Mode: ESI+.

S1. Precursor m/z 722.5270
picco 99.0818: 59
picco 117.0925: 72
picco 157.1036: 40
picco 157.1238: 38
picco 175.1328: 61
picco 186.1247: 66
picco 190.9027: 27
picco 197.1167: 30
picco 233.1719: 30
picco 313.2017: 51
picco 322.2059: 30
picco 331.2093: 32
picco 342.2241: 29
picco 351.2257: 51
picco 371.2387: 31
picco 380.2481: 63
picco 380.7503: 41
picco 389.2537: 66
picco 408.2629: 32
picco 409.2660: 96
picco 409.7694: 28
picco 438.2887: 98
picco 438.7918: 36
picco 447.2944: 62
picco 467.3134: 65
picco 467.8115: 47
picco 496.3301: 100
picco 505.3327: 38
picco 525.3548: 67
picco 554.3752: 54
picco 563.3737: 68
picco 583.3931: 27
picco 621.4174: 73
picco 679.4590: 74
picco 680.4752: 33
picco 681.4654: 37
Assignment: By mass alone: 157.1238 C9H17O2+, 117.0925 C6H13O2+, 99.0818 C6H11O+. Retention 10.9 min.

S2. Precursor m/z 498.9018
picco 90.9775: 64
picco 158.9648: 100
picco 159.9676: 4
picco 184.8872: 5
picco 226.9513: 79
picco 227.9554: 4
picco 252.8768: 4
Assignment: Probably not a sample metabolite as such: salt cluster ion, C7H3O10F6Na6+. Estimated probability 0.96. Retention 12.3 min.

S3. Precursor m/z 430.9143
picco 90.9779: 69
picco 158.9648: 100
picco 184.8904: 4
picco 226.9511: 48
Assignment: Likely inorganic or metal-containing ion. Estimated probability 0.80. Retention 12.3 min.

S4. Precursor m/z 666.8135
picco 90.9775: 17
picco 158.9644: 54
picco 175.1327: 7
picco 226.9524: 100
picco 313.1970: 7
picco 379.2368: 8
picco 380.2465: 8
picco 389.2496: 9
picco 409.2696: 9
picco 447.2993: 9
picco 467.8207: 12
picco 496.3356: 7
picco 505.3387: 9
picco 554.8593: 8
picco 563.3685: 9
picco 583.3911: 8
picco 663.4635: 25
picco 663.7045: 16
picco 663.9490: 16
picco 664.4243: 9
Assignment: Likely inorganic or metal-containing ion. A better scan would help confirm this. Estimated probability 0.78. Retention 12.0 min.

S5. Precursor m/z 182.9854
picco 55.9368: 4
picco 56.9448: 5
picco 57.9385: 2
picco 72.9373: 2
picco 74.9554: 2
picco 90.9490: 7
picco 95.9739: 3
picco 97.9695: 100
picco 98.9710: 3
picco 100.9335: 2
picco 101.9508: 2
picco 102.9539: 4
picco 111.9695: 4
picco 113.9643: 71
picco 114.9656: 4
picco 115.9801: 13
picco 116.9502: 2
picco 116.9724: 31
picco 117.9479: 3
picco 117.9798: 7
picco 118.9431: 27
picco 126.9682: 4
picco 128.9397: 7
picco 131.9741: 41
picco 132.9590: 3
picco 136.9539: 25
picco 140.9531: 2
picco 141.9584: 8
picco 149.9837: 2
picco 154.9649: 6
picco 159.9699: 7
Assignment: Likely inorganic or metal-containing ion. Estimated probability 0.80. Retention 12.5 min.

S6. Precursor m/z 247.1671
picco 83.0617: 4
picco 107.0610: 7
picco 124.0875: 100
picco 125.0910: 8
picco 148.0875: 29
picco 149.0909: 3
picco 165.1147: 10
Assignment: Best ion formula, uncertain: C12H19N6+. Estimated probability 0.74. Retention 12.3 min.
Peak assignments: 107.0610: C6H7N2+; 124.0875: C6H10N3+; 148.0875: C8H10N3+ (loss of C4H9N3); 165.1147: C8H13N4+ (loss of C4H6N2)

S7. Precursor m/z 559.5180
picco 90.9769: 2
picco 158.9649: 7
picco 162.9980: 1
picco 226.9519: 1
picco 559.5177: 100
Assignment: Likely inorganic or metal-containing ion. A better scan would help confirm this. Estimated probability 0.78. Retention 11.9 min.

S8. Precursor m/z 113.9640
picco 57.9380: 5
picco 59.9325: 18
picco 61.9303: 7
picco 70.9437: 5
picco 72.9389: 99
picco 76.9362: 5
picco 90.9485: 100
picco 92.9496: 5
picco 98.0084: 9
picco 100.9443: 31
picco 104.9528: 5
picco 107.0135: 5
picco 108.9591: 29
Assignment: Likely inorganic or metal-containing ion. Estimated probability 0.80. Retention 12.4 min.

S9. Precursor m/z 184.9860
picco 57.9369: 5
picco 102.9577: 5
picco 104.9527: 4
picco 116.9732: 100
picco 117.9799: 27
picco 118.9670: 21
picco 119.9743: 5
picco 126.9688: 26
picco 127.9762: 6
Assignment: Likely inorganic or metal-containing ion. Estimated probability 0.80. Retention 12.0 min.

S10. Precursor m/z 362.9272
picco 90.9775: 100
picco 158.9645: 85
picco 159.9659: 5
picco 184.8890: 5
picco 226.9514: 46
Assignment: Probably not a sample metabolite as such: salt cluster ion, C5H5O10Na6+. Estimated probability 0.94. Retention 12.3 min.

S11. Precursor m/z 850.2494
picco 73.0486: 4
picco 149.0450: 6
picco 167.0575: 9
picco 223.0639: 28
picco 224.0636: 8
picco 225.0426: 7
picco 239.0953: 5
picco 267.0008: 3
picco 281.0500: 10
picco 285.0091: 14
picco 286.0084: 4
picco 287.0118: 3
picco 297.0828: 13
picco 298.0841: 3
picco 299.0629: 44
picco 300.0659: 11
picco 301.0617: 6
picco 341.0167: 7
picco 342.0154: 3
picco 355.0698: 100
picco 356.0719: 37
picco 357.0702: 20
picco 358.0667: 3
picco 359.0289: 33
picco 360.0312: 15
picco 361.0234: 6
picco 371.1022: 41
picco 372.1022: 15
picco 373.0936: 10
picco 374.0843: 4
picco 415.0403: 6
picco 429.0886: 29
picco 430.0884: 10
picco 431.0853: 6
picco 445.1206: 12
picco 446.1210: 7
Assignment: Likely siloxane background ion. Estimated probability 0.95. Retention 10.8 min.

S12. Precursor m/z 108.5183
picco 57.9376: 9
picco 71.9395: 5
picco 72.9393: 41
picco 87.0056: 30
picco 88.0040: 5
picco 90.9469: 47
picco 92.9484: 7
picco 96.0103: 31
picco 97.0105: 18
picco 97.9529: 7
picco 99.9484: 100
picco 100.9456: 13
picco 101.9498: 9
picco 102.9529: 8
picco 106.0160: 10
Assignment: Likely inorganic or metal-containing ion. A better scan would help confirm this. Estimated probability 0.69. Retention 12.4 min.

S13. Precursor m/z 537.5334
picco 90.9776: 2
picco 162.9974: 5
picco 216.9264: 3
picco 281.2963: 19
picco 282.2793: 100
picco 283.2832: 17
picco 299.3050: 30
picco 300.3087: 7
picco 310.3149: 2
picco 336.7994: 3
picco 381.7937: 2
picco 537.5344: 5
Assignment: Tentatively N-[2-(hexadecanoylamino)ethyl]hexadecanamide, CCCCCCCCCCCCCCCC(=O)NCCNC(=O)CCCCCCCCCCCCCCC or a related isomer (C34H68N2O2, [M+H]+). Estimated probability 0.68. Retention 12.0 min.
Chance of each structure for C34H68N2O2 [M+H]+: N-[2-(hexadecanoylamino)ethyl]hexadecanamide, CCCCCCCCCCCCCCCC(=O)NCCNC(=O)CCCCCCCCCCCCCCC, p=68%; none of these, p=32%
Peak assignments: 281.2963: C18H37N2+; 282.2793: C18H36NO+; 299.3050: C18H39N2O+; 537.5344: C34H69N2O2+ (precursor)

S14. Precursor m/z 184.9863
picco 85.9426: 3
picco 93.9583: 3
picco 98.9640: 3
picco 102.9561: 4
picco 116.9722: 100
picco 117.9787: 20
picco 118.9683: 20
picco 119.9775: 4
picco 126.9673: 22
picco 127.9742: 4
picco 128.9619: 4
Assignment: Likely inorganic or metal-containing ion. Estimated probability 0.80. Retention 11.3 min.

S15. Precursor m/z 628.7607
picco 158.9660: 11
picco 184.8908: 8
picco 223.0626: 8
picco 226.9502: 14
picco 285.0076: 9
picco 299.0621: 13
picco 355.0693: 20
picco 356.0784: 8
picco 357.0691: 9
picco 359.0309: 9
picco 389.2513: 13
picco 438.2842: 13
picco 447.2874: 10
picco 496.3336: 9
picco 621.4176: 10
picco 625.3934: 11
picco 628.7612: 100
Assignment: Likely inorganic or metal-containing ion. A better scan would help confirm this. Estimated probability 0.76. Retention 11.1 min.

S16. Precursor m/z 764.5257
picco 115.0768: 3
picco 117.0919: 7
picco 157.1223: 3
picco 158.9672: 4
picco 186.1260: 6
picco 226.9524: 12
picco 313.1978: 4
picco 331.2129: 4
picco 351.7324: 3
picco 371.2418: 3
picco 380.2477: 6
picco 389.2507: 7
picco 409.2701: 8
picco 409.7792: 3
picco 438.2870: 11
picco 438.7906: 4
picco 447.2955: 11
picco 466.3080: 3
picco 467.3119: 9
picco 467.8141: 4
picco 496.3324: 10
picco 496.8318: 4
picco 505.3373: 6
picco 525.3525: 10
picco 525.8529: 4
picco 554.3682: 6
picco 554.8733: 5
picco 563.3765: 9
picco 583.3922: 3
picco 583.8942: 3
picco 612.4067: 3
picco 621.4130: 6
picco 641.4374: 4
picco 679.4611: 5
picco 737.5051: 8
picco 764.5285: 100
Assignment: By mass alone: 117.0919 C6H13O2+, 115.0768 C6H11O2+. Retention 11.9 min.

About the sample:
Species: Rattus norvegicus
Instrument: impact
Material: cecal content
Method: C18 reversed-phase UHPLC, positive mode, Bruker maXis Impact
Keywords: GNPS, Metabolomics
